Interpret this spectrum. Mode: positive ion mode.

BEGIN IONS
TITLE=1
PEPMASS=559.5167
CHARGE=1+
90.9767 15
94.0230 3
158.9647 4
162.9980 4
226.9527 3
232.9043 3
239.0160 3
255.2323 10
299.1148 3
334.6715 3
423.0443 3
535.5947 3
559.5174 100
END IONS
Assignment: Ion formula C34H68N2NaO2+; adduct and structure open. Another ion of the same compound would help confirm this. Eluted at 7.2 min.

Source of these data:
Species: Homo sapiens
Acquired on: Q Exactive
Study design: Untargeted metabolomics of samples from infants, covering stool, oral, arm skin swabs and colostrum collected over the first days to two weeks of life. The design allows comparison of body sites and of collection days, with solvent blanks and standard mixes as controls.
Run details: method: C18 reverse phase, positive ESI, Q Exactive; extract: ethanol-water (9:1); material: feces; time: day 6
Repository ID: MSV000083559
